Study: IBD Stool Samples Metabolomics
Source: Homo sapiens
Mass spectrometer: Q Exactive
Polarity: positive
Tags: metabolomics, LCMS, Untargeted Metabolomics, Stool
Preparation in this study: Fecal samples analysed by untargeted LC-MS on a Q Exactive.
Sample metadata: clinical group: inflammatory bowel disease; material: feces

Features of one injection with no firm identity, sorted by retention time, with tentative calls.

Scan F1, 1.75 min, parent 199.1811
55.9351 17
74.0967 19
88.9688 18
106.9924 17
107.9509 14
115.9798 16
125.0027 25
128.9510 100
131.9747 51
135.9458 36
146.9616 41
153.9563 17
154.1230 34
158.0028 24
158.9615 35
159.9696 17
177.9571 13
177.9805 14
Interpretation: Ion formula probably C11H23N2O+. This spectrum alone may not be enough to confirm it. Some main peaks are unassigned, so the spectrum may be mixed.

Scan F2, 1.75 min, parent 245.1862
69.0703 2
86.0965 100 C5H12N+
87.1000 5
92.8874 1
93.0700 2
120.0813 2
132.1023 3
137.8343 1
144.0810 2
156.0809 21
170.0605 2
174.0917 4
188.0711 4
199.1810 2
218.0970 2
228.0656 28
230.0809 5
245.1865 4 C12H25N2O3+ precursor
Interpretation: [M+H]+ of C12H24N2O3; probably Leucylleucine, CC(C)CC(N)C(=O)NC(CC(C)C)C(=O)O or a near isomer. (p = 0.73)

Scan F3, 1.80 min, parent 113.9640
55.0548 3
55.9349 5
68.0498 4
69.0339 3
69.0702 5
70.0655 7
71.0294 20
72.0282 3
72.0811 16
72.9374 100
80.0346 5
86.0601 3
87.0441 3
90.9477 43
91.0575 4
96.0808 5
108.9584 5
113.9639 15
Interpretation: Likely iron adduct ion: FeC2H4NO+. (p = 0.97)

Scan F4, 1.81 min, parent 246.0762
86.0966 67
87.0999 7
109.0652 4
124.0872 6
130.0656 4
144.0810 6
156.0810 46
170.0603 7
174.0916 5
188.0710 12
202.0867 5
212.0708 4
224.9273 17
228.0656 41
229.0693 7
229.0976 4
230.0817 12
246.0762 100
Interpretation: Ion formula C13H12NO4+; adduct and structure open.

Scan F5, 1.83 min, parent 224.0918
86.0602 14 C4H8NO+
93.0700 14 C7H9+
104.0706 14 C4H10NO2+
113.9640 42
121.0287 100 C7H5O2+
121.0651 49 C8H9O+
122.0322 10
137.9646 11
141.9589 35
155.9750 42
156.9829 20
159.9693 18
164.0707 20 C9H10NO2+
165.0549 21 C9H9O3+
177.9567 25
200.9732 38
208.0608 11 C10H10NO4+
224.0916 22 C11H14NO4+ precursor
Interpretation: Likely formula C11H13NO4 ([M+H]+, ion C11H14NO4+). (p = 0.82)

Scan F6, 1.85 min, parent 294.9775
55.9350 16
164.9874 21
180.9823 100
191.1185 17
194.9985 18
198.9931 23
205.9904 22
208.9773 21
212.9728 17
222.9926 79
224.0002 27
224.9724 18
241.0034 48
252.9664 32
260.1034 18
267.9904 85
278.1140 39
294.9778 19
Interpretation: Likely iron adduct ion: FeC10H9NO6+. (p = 0.81)

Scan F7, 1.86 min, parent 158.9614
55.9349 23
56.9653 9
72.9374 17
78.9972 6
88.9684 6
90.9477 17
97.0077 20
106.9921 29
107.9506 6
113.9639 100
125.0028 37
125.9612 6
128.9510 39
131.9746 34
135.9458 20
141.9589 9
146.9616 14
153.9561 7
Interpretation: Likely inorganic or metal-containing ion. (p = 0.80)

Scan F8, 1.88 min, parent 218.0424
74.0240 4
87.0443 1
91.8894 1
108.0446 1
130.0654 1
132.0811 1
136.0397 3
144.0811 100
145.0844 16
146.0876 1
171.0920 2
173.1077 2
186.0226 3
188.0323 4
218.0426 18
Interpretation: Ion formula C9H9NNaO4+; adduct and structure open. This ion alone may not settle the call. Some main peaks are unassigned, so the spectrum may be mixed.

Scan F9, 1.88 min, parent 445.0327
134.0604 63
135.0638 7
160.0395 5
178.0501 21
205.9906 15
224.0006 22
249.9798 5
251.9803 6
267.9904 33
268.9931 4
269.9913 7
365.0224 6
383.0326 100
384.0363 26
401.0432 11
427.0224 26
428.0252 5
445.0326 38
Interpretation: Mass differences fit H2O to 427.0224, CO2 to 401.0432.

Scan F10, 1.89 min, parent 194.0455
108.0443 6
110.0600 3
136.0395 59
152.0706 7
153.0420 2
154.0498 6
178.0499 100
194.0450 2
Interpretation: Likely formula C9H7NO4 ([M+H]+, ion C9H8NO4+).

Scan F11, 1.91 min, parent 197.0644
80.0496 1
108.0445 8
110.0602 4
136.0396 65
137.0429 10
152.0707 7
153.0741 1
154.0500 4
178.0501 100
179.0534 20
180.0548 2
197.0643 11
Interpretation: Likely formula C9H9NO4 ([M+H]+, ion C9H10NO4+). What was isolated is the M+1 isotope of that ion. (p = 0.93)

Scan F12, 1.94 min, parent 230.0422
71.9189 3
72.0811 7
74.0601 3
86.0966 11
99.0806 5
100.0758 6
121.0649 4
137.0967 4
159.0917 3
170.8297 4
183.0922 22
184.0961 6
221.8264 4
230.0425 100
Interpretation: Small ions: 121.0649 C8H9O+, 74.0601 C3H8NO+, 72.0811 C4H10N+.

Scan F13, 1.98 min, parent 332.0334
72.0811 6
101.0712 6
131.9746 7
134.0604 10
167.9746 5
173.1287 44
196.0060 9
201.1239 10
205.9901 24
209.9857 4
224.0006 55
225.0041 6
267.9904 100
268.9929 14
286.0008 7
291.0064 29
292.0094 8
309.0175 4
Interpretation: Small ions: 101.0712 C4H9N2O+, 72.0811 C4H10N+.

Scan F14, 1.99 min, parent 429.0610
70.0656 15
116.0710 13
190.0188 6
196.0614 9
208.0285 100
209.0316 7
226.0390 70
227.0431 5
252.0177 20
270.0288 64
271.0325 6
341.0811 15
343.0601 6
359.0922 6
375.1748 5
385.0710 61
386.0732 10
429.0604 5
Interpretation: Mass differences fit CO2 to 385.0710. Small ions: 116.0710 C5H10NO2+, 70.0656 C4H8N+. Tentative formulas, best first: C16H17N2O10S+ (score 0.08, explains 82%).

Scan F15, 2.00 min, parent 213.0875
88.0758 11 C4H10NO+
136.0397 14 C7H6NO2+
152.0345 40 C7H6NO3+
152.0709 3
153.0377 9
154.1231 6
169.0761 3
170.0454 5 C7H8NO4+
176.0349 3
177.0916 2
178.0502 71 C9H8NO3+
179.0539 5
194.0455 8
195.0490 3
195.1022 2
196.0610 100 C9H10NO4+
196.0970 3
197.0642 7
Interpretation: Likely N-Acetyl Mesalazine, CC(=O)Nc1ccc(O)c(C(=O)O)c1 (C9H9NO4, [M+NH4]+). (p = 0.83).
Chance of each structure for C9H9NO4 [M+NH4]+: 0.83 N-Acetyl Mesalazine, CC(=O)Nc1ccc(O)c(C(=O)O)c1; 0.03 5-acetyl-2-amino-4-hydroxybenzoic acid, CC(=O)c1cc(C(=O)O)c(N)cc1O; 0.14 other

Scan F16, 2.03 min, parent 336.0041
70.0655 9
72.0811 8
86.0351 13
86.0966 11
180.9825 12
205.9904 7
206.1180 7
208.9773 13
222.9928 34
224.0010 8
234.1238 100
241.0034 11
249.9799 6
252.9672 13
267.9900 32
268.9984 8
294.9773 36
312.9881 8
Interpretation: Small ions: 86.0966 C5H12N+, 72.0811 C4H10N+, 70.0655 C4H8N+.

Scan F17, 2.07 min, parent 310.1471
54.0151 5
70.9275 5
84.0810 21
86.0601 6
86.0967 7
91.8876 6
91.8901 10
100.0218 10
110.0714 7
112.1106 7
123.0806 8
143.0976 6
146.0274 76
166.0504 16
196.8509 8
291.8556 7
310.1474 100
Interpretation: Small ions: 123.0806 C8H11O+, 110.0714 C5H8N3+, 86.0967 C5H12N+, 86.0601 C4H8NO+, 84.0810 C5H10N+. Commonly read as 84.0810 (lysine or pipecolate immonium), though other structures fit. Tentative formulas, best first: C16H24NO3S+ (score 0.48, explains 55%).

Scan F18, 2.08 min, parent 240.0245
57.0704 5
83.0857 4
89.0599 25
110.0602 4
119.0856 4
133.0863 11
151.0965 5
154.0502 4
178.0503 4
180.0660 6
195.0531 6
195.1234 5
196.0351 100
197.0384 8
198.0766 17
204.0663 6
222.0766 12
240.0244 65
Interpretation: Mass differences fit CO2 to 196.0351.

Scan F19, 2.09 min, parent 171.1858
72.0448 12
72.0811 15 C4H10N+
86.0966 10 C5H12N+
88.9527 8
89.0710 15
89.9399 7
100.1122 100 C6H14N+
107.9507 10
111.0444 7
113.1076 12 C6H13N2+
130.9668 35
142.1468 43
148.9773 45
149.9407 17
149.9617 7
150.0145 10
154.1228 18
171.1859 12 C10H23N2+ precursor
Interpretation: Likely formula C10H22N2 ([M+H]+, ion C10H23N2+). (p = 0.77)

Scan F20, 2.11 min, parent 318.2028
60.0449 6 C2H6NO+
72.0811 20 C4H10N+
86.0965 37 C5H12N+
87.0554 14 C3H7N2O+
108.0445 40 C6H6NO+
114.0915 7 C6H12NO+
128.1075 6 C7H14NO+
132.1022 6 C6H14NO2+
159.1129 100 C7H15N2O2+
160.1161 8
169.0181 17
173.1288 84 C8H17N2O2+
174.1324 7
187.1085 17 C8H15N2O3+
201.1237 15 C9H17N2O3+
277.1296 17
301.1191 5
302.1247 11
Interpretation: Tentatively Ser-Val-Leu, CC(C)CC(NC(=O)C(NC(=O)C(N)CO)C(C)C)C(=O)O or a related isomer (C14H27N3O5, [M+H]+). (p = 0.51).
Chance of each structure for C14H27N3O5 [M+H]+: 0.20 Ser-Val-Ile, CCC(C)C(NC(=O)C(NC(=O)C(N)CO)C(C)C)C(=O)O; 0.15 Ser-Val-Leu, CC(C)CC(NC(=O)C(NC(=O)C(N)CO)C(C)C)C(=O)O; 0.07 Ser-Leu-Val, CC(C)CC(NC(=O)C(N)CO)C(=O)NC(C(=O)O)C(C)C; 0.58 other

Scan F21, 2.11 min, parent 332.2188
70.0654 11 C4H8N+
72.0811 10 C4H10N+
74.0603 22 C3H8NO+
84.0444 8 C4H6NO+
86.0965 32 C5H12N+
101.0710 23 C4H9N2O+
107.0493 9 C7H7O+
129.1029 14 C6H13N2O+
158.0966 17 C11H12N+
173.1287 61 C8H17N2O2+
187.1447 100 C9H19N2O2+
188.1479 16
201.1238 13 C9H17N2O3+
205.9908 8
215.1392 14 C10H19N2O3+
224.0010 29
267.9904 41
291.0060 8
Interpretation: Likely formula C15H29N3O5 ([M+H]+, ion C15H30N3O5+). (p = 0.78).
Chance of each structure for C15H29N3O5 [M+H]+: 0.07 Thr-Val-Ile, CCC(C)C(NC(=O)C(NC(=O)C(N)C(C)O)C(C)C)C(=O)O; 0.05 Leu-Thr-Val, CC(C)CC(N)C(=O)NC(C(=O)NC(C(=O)O)C(C)C)C(C)O; 0.04 Thr-Val-Leu, CC(C)CC(NC(=O)C(NC(=O)C(N)C(C)O)C(C)C)C(=O)O; 0.84 other

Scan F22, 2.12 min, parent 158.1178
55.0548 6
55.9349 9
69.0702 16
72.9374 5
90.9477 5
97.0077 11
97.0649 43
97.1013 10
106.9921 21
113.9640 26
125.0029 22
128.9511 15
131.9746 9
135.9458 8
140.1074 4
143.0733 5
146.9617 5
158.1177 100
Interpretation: Likely formula C8H15NO2 ([M+H]+, ion C8H16NO2+).

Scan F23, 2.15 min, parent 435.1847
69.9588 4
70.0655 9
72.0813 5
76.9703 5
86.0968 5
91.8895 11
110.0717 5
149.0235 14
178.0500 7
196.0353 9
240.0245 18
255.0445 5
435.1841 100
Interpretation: Small ions: 110.0717 C5H8N3+, 86.0968 C5H12N+, 72.0813 C4H10N+, 70.0655 C4H8N+. Commonly read as 110.0717 (histidine immonium), 86.0968 (leucine or isoleucine immonium), 70.0655 (proline immonium), though other structures fit.

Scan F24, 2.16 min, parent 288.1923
70.0656 7 C4H8N+
72.0812 43 C4H10N+
84.0809 9 C5H10N+
86.0966 40 C5H12N+
90.9767 17
109.1015 8 C8H13+
129.1026 100 C6H13N2O+
132.1024 13 C6H14NO2+
143.1183 27 C7H15N2O+
157.0975 23 C7H13N2O2+
171.1129 12 C8H15N2O2+
175.0756 12
189.1244 8 C8H17N2O3+
211.0871 8
226.8939 11
235.0962 10
254.8897 8
271.1075 10
Interpretation: Likely formula C13H25N3O4 ([M+H]+, ion C13H26N3O4+). This scan alone may not settle the call. (p = 0.84)

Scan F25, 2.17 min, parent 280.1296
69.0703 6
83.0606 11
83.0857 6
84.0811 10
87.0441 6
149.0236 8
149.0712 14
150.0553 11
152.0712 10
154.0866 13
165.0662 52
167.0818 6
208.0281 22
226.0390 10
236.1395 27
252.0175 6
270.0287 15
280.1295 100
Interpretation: Mass differences fit CO2 to 236.1395. Small ions: 167.0818 C8H11N2O2+, 154.0866 C8H12NO2+, 152.0712 C8H10NO2+, 87.0441 C4H7O2+, 84.0811 C5H10N+, 83.0857 C6H11+, 83.0606 C4H7N2+, 69.0703 C5H9+. Commonly read as 84.0811 (lysine or pipecolate immonium), though other structures fit.
